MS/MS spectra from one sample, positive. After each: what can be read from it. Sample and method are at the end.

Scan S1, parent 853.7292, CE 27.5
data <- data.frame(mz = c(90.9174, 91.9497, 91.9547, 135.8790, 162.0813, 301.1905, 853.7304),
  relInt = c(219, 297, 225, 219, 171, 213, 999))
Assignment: Best ion formula, uncertain: C53H98NaO6+. Another ion of the same compound would help confirm this. RT 23.4 min.

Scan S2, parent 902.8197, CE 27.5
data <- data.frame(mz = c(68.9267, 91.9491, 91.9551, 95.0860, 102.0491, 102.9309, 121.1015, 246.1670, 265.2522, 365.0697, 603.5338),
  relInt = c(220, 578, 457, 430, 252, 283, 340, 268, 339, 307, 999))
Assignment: Best ion formula, uncertain: C57H108NO6+. RT 24.6 min.

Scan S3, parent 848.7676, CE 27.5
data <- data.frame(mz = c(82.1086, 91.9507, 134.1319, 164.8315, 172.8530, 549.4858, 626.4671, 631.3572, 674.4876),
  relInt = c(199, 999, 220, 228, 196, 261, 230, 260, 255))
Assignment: Best ion formula, uncertain: C53H102NO6+. Some main peaks are unassigned, so the spectrum may be mixed. RT 26.9 min.

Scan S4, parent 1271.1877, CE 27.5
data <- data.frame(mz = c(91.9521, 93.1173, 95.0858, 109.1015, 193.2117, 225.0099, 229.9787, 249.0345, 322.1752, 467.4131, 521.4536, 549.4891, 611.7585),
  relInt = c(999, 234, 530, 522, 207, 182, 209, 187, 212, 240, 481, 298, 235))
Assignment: Small ions: 109.1015 C8H13+, 95.0858 C7H11+. No formula scored well. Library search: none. RT 23.2 min.

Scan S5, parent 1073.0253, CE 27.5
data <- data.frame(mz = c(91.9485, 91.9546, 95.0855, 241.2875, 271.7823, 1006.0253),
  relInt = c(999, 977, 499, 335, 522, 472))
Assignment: Composition C69H134NO6+; not identified further. This scan alone may not settle the call. Some main peaks are unassigned, so the spectrum may be mixed. RT 23.3 min.

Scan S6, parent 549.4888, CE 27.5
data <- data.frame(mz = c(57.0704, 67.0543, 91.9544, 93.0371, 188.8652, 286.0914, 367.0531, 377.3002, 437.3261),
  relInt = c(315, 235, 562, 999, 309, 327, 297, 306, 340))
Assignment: Small ions: 67.0543 C5H7+, 57.0704 C4H9+. No formula scored well. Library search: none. RT 23.7 min.

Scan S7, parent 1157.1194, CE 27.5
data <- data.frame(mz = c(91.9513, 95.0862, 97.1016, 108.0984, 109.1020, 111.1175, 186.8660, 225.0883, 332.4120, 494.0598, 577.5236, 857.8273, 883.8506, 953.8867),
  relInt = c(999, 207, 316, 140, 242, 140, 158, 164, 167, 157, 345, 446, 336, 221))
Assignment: Small ions: 111.1175 C8H15+, 109.1020 C8H13+, 97.1016 C7H13+, 95.0862 C7H11+. No formula scored well. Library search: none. RT 24.2 min.

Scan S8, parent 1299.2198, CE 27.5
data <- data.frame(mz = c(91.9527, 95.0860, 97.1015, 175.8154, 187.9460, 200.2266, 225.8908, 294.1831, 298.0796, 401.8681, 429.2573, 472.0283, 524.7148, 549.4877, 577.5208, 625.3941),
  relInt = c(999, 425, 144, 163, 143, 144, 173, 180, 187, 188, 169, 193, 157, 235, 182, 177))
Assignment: Small ions: 97.1015 C7H13+, 95.0860 C7H11+. No formula scored well. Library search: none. RT 23.5 min.

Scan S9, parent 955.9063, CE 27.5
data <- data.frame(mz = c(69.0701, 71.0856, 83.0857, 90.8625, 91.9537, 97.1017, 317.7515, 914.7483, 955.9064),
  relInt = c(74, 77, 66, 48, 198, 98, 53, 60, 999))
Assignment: Small ions: 97.1017 C7H13+, 83.0857 C6H11+, 71.0856 C5H11+, 69.0701 C5H9+. No formula scored well. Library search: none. RT 23.2 min.

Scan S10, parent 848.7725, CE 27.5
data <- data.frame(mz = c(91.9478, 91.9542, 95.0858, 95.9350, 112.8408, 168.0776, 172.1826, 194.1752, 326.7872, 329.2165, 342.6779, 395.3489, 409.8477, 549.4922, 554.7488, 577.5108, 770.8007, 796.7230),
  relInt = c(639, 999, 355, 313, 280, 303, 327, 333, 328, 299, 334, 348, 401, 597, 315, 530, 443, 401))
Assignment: Best ion formula, uncertain: C53H102NO6+. Some main peaks are unassigned, so the spectrum may be mixed. RT 26.4 min.

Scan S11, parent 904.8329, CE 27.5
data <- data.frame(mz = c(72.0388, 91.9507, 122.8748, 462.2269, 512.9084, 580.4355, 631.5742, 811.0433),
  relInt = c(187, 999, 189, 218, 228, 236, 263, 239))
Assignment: Best ion formula, uncertain: C57H110NO6+. Some main peaks are unassigned, so the spectrum may be mixed. RT 25.0 min.

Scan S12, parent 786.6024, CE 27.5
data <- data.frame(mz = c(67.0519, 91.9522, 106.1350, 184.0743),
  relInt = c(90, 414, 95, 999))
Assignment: Best ion formula, uncertain: C44H85NO8P+. RT 23.7 min.
Peaks: 184.0743: C5H15NO4P+

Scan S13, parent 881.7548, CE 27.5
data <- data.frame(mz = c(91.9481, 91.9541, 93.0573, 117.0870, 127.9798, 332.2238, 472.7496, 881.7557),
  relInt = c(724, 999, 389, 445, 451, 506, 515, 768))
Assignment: Best ion formula, uncertain: C55H102NaO6+. Another ion of the same compound would help confirm this. Some main peaks are unassigned, so the spectrum may be mixed. RT 28.2 min.

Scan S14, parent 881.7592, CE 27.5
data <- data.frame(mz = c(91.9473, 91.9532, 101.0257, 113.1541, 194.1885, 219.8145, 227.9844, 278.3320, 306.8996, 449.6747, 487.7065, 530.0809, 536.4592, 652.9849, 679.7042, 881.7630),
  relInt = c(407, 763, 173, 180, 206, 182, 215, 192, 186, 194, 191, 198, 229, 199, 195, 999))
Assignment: Best ion formula, uncertain: C57H101O6+. Another ion of the same compound would help confirm this. Some main peaks are unassigned, so the spectrum may be mixed. RT 24.8 min.

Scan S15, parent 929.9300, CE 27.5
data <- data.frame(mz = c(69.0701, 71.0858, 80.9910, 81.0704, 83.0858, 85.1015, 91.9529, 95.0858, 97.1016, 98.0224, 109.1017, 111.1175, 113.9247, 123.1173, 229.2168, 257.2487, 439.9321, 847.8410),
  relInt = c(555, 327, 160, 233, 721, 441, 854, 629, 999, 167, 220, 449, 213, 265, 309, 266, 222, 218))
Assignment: Small ions: 123.1173 C9H15+, 111.1175 C8H15+, 109.1017 C8H13+, 97.1016 C7H13+, 95.0858 C7H11+, 85.1015 C6H13+, 83.0858 C6H11+, 81.0704 C6H9+, 71.0858 C5H11+, 69.0701 C5H9+. No formula scored well. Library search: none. RT 23.2 min.

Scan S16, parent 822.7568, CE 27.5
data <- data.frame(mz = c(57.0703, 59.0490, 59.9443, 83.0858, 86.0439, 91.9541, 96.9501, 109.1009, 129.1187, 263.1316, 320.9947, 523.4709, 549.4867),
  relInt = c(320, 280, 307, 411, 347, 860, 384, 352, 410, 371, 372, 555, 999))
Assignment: Ion C51H100NO6+, likely [M+NH4]+ of C51H96O6; structure open. RT 24.2 min.

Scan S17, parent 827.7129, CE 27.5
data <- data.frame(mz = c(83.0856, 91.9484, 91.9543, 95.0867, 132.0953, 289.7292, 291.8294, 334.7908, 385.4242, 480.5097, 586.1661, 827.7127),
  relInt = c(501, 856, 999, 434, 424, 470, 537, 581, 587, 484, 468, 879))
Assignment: Composition C51H96NaO6+; not identified further. Another ion of the same compound would help confirm this. Some main peaks are unassigned, so the spectrum may be mixed. RT 23.5 min.

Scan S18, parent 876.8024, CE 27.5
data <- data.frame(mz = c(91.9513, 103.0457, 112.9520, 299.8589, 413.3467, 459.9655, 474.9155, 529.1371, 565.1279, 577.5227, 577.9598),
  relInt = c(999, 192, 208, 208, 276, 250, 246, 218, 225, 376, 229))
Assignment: Best ion formula, uncertain: C55H106NO6+. Some main peaks are unassigned, so the spectrum may be mixed. RT 32.6 min.

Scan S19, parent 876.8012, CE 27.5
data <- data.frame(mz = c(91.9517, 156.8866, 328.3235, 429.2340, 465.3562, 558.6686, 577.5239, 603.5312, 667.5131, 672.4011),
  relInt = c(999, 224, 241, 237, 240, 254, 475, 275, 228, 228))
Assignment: Best ion formula, uncertain: C55H106NO6+. RT 36.0 min.

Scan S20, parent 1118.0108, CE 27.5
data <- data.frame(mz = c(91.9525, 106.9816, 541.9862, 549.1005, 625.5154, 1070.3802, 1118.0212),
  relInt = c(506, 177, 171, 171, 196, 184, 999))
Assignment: Composition C72H134NaO6+; not identified further. Another ion of the same compound would help confirm this. Some main peaks are unassigned, so the spectrum may be mixed. RT 23.2 min.

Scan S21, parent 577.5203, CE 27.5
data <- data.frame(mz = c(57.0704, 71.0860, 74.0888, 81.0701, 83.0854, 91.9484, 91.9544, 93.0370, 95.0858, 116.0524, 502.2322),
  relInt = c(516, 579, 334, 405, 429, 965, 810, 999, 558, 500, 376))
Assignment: Best ion formula, uncertain: C37H69O4+. This spectrum alone may not be enough to confirm it. RT 24.6 min.

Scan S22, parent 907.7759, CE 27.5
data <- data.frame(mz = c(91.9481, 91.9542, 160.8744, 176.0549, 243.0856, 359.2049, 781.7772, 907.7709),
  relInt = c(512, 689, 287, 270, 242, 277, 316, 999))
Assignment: Best ion formula, uncertain: C57H104NaO6+. Another ion of the same compound would help confirm this. Some main peaks are unassigned, so the spectrum may be mixed. RT 23.6 min.

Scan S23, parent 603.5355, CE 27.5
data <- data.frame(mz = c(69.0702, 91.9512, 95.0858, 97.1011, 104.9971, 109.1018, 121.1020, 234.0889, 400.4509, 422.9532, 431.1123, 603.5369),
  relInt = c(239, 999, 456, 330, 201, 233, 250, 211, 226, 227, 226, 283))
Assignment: Best ion formula, uncertain: C39H71O4+. RT 23.7 min.

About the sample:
Species: Mus musculus
MS platform: Thermo Q Exactive Orbitrap
Study design: Mice on different diets (control, high-fat diet, linoleic acid-enriched diet) were treated with dimethyl fumarate or vehicle in an EAE model of multiple sclerosis. Plasma lipidomics tests how diet changes the response to dimethyl fumarate.
Material: blood plasma
Treatment: vehicle
Medium: linoleic acid-enriched diet
Run details: chromatography: Reversed phase; Thermo Acclaim C30 (150 x 2.1mm,3um); diet: LA
Title: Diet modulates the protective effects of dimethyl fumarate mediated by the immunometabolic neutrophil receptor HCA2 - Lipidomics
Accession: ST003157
